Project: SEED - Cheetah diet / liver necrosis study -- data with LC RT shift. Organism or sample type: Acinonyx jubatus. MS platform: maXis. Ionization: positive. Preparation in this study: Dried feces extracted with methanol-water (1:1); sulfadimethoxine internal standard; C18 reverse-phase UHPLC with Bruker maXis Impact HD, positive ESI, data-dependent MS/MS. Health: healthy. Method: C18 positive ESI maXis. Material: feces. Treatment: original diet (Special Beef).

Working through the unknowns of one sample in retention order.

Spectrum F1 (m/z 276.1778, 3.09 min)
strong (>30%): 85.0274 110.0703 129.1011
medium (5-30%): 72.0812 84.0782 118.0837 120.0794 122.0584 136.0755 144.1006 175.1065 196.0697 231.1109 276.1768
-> Ion formula probably C13H26NO5+. This scan alone may not settle the call.
Peak assignments: 276.1768 = precursor; 144.1006 = C7H14NO2+; 136.0755 = C8H10NO+; 122.0584 = C7H8NO+; 120.0794 = C8H10N+; 85.0274 = C4H5O2+; 72.0812 = C4H10N+

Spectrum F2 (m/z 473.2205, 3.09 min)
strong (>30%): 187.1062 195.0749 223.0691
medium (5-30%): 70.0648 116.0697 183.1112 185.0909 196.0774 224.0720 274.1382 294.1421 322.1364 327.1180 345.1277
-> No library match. No formula scored well. Low-mass fragments fit 116.0697 C5H10NO2+, 70.0648 C4H8N+.

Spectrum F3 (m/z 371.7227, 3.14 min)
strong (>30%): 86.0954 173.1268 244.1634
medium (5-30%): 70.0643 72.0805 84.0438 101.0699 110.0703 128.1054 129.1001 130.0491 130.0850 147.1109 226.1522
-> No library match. No formula scored well. Low-mass fragments fit 147.1109 C6H15N2O2+, 101.0699 C4H9N2O+, 86.0954 C5H12N+, 72.0805 C4H10N+, 70.0643 C4H8N+. Possible markers: 86.0954 (leucine or isoleucine immonium), 70.0643 (proline immonium).

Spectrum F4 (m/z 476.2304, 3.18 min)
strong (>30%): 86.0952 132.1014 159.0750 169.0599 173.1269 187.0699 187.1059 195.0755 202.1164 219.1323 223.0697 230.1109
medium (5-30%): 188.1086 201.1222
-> C19H34N5O9+; most likely C19H33N5O9 as [M+H]+. No structure assigned.
Peak assignments: 230.1109 = C9H16N3O4+; 223.0697 = C10H11N2O4+; 219.1323 = C9H19N2O4+; 202.1164 = C8H16N3O3+; 201.1222 = C9H17N2O3+; 195.0755 = C9H11N2O3+; 187.1059 = C8H15N2O3+; 187.0699 = C7H11N2O4+; 173.1269 = C8H17N2O2+; 169.0599 = C7H9N2O3+; 159.0750 = C6H11N2O3+; 132.1014 = C6H14NO2+; 86.0952 = C5H12N+

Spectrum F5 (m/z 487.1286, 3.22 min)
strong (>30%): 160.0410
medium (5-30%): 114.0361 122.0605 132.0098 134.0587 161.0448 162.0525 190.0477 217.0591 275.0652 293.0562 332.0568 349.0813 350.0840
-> Ion formula probably C19H27N4O7S2+.
Peak assignments: 160.0410 = C6H10NO2S+; 134.0587 = C8H8NO+; 132.0098 = C4H6NO2S+; 122.0605 = C7H8NO+; 114.0361 = C5H8NS+

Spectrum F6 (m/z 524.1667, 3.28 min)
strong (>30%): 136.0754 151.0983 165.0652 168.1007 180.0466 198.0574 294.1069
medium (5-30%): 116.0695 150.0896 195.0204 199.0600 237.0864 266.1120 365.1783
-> Ion formula probably C23H30N3O9S+.
Peak assignments: 365.1783 = C20H29O4S+; 266.1120 = C12H16N3O4+; 237.0864 = C11H13N2O4+; 198.0574 = C9H12NO2S+; 180.0466 = C9H10NOS+; 168.1007 = C9H14NO2+; 165.0652 = C8H9N2O2+; 150.0896 = C9H12NO+; 136.0754 = C8H10NO+; 116.0695 = C5H10NO2+

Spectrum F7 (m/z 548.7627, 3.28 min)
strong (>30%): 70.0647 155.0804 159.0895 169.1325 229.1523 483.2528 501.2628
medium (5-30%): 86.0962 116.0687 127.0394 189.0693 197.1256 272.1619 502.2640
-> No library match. No formula scored well. Low-mass fragments fit 116.0687 C5H10NO2+, 86.0962 C5H12N+, 70.0647 C4H8N+. Possible markers: 86.0962 (leucine or isoleucine immonium), 70.0647 (proline immonium).

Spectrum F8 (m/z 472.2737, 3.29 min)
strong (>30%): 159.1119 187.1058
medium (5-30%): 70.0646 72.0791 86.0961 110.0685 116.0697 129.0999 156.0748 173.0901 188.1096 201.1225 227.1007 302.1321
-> Ion formula probably C21H38N5O7+.
Peak assignments: 302.1321 = C12H20N3O6+; 227.1007 = C10H15N2O4+; 201.1225 = C9H17N2O3+; 187.1058 = C8H15N2O3+; 159.1119 = C7H15N2O2+; 156.0748 = C6H10N3O2+; 116.0697 = C5H10NO2+; 86.0961 = C5H12N+; 72.0791 = C4H10N+; 70.0646 = C4H8N+
